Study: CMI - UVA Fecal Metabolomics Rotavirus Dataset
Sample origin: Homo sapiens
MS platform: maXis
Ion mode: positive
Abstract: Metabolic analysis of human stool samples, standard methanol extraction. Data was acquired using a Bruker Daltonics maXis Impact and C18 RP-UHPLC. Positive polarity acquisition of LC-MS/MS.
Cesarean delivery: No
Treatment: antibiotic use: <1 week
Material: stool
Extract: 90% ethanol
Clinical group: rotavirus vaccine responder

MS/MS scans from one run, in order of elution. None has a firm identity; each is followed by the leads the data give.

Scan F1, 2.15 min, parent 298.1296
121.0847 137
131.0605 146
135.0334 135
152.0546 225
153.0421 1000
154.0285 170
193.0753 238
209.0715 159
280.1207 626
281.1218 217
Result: Ion formula probably C14H20NO6+. This scan alone may not settle the call.

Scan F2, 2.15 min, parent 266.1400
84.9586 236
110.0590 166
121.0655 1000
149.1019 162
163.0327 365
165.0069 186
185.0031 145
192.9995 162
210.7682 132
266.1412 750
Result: Low-mass fragments fit 121.0655 C8H9O+.

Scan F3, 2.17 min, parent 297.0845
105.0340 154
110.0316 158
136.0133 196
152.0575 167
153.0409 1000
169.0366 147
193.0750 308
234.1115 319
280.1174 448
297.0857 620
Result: No confident match or formula.

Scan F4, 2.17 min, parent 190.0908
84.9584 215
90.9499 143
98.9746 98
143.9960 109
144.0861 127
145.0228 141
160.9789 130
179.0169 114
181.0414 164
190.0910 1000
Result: Precursor loses CH2O2 to 144.0861.

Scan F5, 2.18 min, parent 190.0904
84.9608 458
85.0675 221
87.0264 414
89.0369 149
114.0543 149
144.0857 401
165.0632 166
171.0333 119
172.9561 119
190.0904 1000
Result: Precursor loses CH2O2 to 144.0857.

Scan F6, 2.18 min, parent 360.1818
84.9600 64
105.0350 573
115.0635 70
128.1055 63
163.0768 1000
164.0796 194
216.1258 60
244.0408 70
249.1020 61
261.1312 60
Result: Composition C20H26NO5+; not identified further.

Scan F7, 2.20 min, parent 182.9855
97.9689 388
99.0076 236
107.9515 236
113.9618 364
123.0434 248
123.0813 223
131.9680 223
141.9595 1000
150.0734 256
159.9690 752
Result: Likely inorganic or metal-containing ion. This scan alone may not settle the call. (p = 0.78)

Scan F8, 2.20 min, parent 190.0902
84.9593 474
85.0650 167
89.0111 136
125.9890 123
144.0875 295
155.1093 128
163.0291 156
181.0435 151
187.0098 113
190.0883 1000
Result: Low-mass fragments fit 85.0650 C5H9O+.

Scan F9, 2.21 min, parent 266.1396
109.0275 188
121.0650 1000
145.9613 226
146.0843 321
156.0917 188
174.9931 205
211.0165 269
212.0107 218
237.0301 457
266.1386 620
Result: Ion formula probably C14H20NO4+. Some main peaks are unassigned, so the spectrum may be mixed.

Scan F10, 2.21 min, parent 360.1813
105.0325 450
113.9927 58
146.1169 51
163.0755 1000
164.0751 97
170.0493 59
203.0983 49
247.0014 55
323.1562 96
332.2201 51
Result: Ion formula probably C20H26NO5+. (p = 0.89).
Fragment ions: 146.1169 = C7H16NO2+ | 163.0755 = C10H11O2+

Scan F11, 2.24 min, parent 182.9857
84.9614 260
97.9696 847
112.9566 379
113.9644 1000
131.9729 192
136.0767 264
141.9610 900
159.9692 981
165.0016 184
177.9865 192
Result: Likely inorganic or metal-containing ion. (p = 0.80)

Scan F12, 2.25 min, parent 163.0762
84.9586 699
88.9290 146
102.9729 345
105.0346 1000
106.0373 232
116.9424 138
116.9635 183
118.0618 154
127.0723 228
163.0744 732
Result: Composition C10H11O2+; not identified further. Some main peaks are unassigned, so the spectrum may be mixed.

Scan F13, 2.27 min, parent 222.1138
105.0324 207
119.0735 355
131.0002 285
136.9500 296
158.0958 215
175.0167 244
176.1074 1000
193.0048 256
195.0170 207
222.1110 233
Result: C12H16NO3+; most likely C12H15NO3 as [M+H]+. No structure assigned. Some main peaks are unassigned, so the spectrum may be mixed.

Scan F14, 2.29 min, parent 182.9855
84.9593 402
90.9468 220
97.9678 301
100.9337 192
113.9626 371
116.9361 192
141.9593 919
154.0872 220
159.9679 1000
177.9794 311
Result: Likely inorganic or metal-containing ion. (p = 0.65)

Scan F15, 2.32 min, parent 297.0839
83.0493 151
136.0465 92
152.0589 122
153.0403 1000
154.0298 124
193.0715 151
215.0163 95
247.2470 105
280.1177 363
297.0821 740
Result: Not annotated.

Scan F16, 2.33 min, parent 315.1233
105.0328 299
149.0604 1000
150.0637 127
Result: Tentatively Diethylene glycol dibenzoate, O=C(OCCOCCOC(=O)c1ccccc1)c1ccccc1 or a related isomer (C18H18O5, [M+H]+). This scan alone may not settle the call. (p = 0.69).
Chance of each structure for C18H18O5 [M+H]+: Diethylene glycol dibenzoate, O=C(OCCOCCOC(=O)c1ccccc1)c1ccccc1 46% | something else 54%
Fragment ions: 105.0328 = C7H5O+ | 149.0604 = C9H9O2+

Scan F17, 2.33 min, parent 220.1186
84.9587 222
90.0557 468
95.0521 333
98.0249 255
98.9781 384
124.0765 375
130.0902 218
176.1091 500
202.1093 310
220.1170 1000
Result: Ion formula probably C9H18NO5+. Some main peaks are unassigned, so the spectrum may be mixed.

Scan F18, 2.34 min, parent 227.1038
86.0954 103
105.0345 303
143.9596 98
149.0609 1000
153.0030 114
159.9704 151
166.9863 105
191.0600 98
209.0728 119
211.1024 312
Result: Composition C10H15N2O4+; not identified further. This scan alone may not settle the call. (p = 0.95).
Fragment ions: 105.0345 = C7H5O+ | 149.0609 = C9H9O2+

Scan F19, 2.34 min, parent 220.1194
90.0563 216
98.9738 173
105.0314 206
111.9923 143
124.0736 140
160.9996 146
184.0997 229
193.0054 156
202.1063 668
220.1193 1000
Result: Composition C9H18NO5+; not identified further. This scan alone may not settle the call. Some main peaks are unassigned, so the spectrum may be mixed.

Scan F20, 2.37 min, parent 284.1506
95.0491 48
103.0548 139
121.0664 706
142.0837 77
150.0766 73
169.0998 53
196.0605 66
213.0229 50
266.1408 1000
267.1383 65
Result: Ion formula probably C14H22NO5+. This scan alone may not settle the call.

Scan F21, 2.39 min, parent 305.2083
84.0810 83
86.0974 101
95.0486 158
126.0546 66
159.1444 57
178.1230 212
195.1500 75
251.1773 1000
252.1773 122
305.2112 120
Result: Precursor loses 3 H2O to 251.1773. Low-mass fragments fit 86.0974 C5H12N+, 84.0810 C5H10N+.

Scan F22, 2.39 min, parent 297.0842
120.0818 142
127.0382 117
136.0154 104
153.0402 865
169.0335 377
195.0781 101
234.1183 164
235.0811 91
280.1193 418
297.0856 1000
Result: Low-mass fragments fit 120.0818 C8H10N+. Possible markers: 120.0818 (phenylalanine immonium).

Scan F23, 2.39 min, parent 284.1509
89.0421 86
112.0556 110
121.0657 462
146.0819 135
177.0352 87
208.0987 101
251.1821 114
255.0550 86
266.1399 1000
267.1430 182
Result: C14H22NO5+; most likely C14H21NO5 as [M+H]+. No structure assigned. This scan alone may not settle the call. (p = 0.79).
Chance of each structure for C14H21NO5 [M+H]+: 3,4,5,6-tetrahydroxy-2-(2-phenylethylamino)hexanal, O=CC(NCCc1ccccc1)C(O)C(O)C(O)CO 10% | OCC1OC(O)(CNCCc2ccccc2)C(O)C1O (in silico) 4% | OC1COC(O)(CNCCc2ccccc2)C(O)C1O (in silico) 4% | something else 82%
Fragment ions: 121.0657 = C8H9O+ | 146.0819 = C6H12NO3+ | 266.1399 = C14H20NO4+

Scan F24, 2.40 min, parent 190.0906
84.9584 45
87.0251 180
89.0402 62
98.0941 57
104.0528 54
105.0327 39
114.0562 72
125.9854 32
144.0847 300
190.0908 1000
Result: C8H16NO2S+; most likely C8H15NO2S as [M+H]+. No structure assigned.

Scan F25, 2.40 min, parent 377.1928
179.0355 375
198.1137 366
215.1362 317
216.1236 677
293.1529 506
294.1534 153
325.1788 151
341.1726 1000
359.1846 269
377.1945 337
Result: C16H29N2O8+; most likely C16H28N2O8 as [M+H]+. No structure assigned. (p = 0.76).
Fragment ions: 198.1137 = C10H16NO3+ | 216.1236 = C10H18NO4+ | 341.1726 = C16H25N2O6+ | 377.1945 = C16H29N2O8+ precursor

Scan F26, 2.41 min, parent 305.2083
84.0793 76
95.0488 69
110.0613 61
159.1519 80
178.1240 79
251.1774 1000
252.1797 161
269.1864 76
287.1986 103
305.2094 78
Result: Precursor loses H2O to 287.1986, 3 H2O to 251.1774.

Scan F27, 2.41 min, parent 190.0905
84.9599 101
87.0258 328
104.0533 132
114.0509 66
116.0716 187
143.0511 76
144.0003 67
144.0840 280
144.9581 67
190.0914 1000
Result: Ion formula probably C8H16NO2S+.

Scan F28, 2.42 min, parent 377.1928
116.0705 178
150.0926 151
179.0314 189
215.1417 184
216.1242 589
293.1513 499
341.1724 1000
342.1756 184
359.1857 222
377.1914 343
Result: C16H29N2O8+; most likely C16H28N2O8 as [M+H]+. No structure assigned. This scan alone may not settle the call. (p = 0.75).
Fragment ions: 116.0705 = C5H10NO2+ | 150.0926 = C9H12NO+ | 216.1242 = C10H18NO4+ | 293.1513 = C15H21N2O4+ | 341.1724 = C16H25N2O6+ | 377.1914 = C16H29N2O8+ precursor

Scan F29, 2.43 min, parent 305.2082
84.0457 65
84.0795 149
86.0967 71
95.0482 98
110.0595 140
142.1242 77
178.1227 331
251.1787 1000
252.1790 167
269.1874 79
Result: Low-mass fragments fit 86.0967 C5H12N+.

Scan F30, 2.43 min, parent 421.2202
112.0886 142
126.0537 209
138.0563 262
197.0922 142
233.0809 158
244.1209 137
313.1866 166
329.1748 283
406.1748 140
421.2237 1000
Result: Unassigned.

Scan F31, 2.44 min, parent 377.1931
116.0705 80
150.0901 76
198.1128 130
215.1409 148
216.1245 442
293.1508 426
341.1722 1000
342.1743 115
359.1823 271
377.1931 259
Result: C16H29N2O8+; most likely C16H28N2O8 as [M+H]+. No structure assigned. Class: Carboxylic acids and derivatives. (p = 0.88).
Chance of each structure for C16H28N2O8 [M+H]+: CC(C)C(NCC(=O)C(O)C(O)C(O)CO)C(=O)N1CCCC1C(=O)O (in silico) 9% | CC(C)C(NCC1(O)OC(CO)C(O)C1O)C(=O)N1CCCC1C(=O)O (in silico) 5% | something else 86%
Fragment ions: 116.0705 = C5H10NO2+ | 198.1128 = C10H16NO3+ | 216.1245 = C10H18NO4+ | 293.1508 = C15H21N2O4+ | 341.1722 = C16H25N2O6+ | 359.1823 = C16H27N2O7+ | 377.1931 = C16H29N2O8+ precursor

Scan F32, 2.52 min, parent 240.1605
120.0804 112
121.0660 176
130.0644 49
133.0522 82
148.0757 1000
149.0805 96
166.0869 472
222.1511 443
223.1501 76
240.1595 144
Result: Composition C13H22NO3+; not identified further. This scan alone may not settle the call.

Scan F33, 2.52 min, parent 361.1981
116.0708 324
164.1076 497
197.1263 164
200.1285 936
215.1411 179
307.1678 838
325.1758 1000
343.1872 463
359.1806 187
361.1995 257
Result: Ion formula probably C16H29N2O7+. (p = 0.88).
Fragment ions: 116.0708 = C5H10NO2+ | 164.1076 = C10H14NO+ | 200.1285 = C10H18NO3+ | 325.1758 = C16H25N2O5+ | 343.1872 = C16H27N2O6+ | 361.1995 = C16H29N2O7+ precursor

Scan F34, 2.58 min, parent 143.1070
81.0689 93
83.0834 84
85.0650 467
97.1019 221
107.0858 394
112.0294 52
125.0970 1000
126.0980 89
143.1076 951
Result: Composition C8H15O2+; not identified further. This scan alone may not settle the call. (p = 0.98).
Chance of each structure for C8H14O2 [M+H]+: CCCC1CCCC(=O)O1 23% | 4,6-dimethyloxepan-2-one, CC1COC(=O)CC(C)C1 16% | gamma-Octanolactone, CCCCC1CCC(=O)O1 9% | 4-butyloxolan-2-one, CCCCC1COC(=O)C1 7% | something else 45%
Fragment ions: 85.0650 = C5H9O+ | 97.1019 = C7H13+ | 107.0858 = C8H11+ | 125.0970 = C8H13O+ | 143.1076 = C8H15O2+ precursor
